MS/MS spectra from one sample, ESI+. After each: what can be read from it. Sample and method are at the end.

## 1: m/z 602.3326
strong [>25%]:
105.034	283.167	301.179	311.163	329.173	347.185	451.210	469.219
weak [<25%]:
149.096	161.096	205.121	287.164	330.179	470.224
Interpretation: [M+NH4]+ of C33H44O9; a weak lead is C=C1CC2(O)C(=O)C(C)(C)CC2C(C)(O)C(=O)C2(O)CC(C)C(OC(=O)c3ccccc3)C2C1OC(=O)C(C)C(C)C or something close to it. (p = 0.50). Eluted at 430 s.
Peaks: 105.034 C7H5O+; 149.096 C10H13O+; 161.096 C11H13O+; 205.121 C13H17O2+; 283.167 C19H23O2+; 287.164 C18H23O3+; 301.179 C19H25O3+; 311.163 C20H23O3+; 329.173 C20H25O4+; 347.185 C20H27O5+; 469.219 C27H33O7+
Possible structures for C33H44O9 [M+NH4]+ (probability): C=C1CC2(O)C(=O)C(C)(C)CC2C(C)(O)C(=O)C2(O)CC(C)C(OC(=O)c3ccccc3)C2C1OC(=O)C(C)C(C)C 0.16; something else 0.84

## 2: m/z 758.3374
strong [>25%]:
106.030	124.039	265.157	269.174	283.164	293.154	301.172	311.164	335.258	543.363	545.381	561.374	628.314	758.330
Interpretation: Ion C39H52NO14+, likely [M+H]+ of C39H51NO14; structure open. (p = 0.80). Eluted at 424 s.
Peaks: 106.030 C6H4NO+; 124.039 C6H6NO2+; 265.157 C19H21O+; 269.174 C15H25O4+; 293.154 C20H21O2+; 311.164 C20H23O3+; 335.258 C21H35O3+; 628.314 C34H46NO10+; 758.330 precursor

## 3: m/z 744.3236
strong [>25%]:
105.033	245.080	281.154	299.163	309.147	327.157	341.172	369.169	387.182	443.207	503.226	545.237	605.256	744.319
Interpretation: Best ion formula, uncertain: C38H50NO14+. (p = 0.59). Eluted at 429 s.
Peaks: 105.033 C7H5O+; 245.080 C14H13O4+; 281.154 C19H21O2+; 299.163 C19H23O3+; 309.147 C20H21O3+; 327.157 C20H23O4+; 369.169 C22H25O5+; 387.182 C22H27O6+; 443.207 C25H31O7+; 503.226 C27H35O9+; 545.237 C29H37O10+; 605.256 C31H41O12+; 744.319 precursor

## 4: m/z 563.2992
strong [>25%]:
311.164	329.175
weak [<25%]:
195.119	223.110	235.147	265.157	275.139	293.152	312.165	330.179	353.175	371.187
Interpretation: Best ion formula, uncertain: C34H43O7+. (p = 0.87). Eluted at 428 s.
Peaks: 265.157 C19H21O+; 293.152 C20H21O2+; 311.164 C20H23O3+; 329.175 C20H25O4+; 353.175 C22H25O4+; 371.187 C22H27O5+

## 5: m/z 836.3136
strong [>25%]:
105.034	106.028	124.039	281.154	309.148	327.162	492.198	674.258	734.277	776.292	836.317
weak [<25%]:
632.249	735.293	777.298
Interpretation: Neutral losses: C2H4O2 to 776.292, C6H10O5 to 674.258. Eluted at 422 s.

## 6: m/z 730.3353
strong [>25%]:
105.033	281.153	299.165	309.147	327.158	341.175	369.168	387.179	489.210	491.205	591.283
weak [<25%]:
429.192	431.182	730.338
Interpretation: No confident match or formula. Eluted at 433 s.

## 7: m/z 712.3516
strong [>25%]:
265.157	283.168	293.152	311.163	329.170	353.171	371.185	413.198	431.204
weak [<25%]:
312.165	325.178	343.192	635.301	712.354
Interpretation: Best ion formula, uncertain: C35H54NO14+. (p = 0.71). Eluted at 420 s.
Peaks: 265.157 C19H21O+; 283.168 C19H23O2+; 293.152 C20H21O2+; 311.163 C20H23O3+; 325.178 C21H25O3+; 343.192 C21H27O4+; 371.185 C22H27O5+; 413.198 C24H29O6+; 431.204 C24H31O7+; 635.301 C33H47O12+ loss of C2H7NO2; 712.354 precursor

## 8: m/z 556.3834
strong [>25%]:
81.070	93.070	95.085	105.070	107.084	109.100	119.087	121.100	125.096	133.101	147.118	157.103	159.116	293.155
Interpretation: Best ion formula, uncertain: C30H54NO8+. (p = 0.78). Eluted at 420 s.
Peaks: 81.070 C6H9+; 93.070 C7H9+; 95.085 C7H11+; 105.070 C8H9+; 125.096 C8H13O+; 133.101 C10H13+; 147.118 C11H15+; 159.116 C12H15+; 293.155 C20H21O2+

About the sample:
Sample origin: Euphorbia cyparissias
Acquired on: Maxis II q-TOF
Preparation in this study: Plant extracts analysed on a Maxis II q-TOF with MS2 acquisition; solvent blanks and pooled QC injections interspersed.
Project: Various plant parts
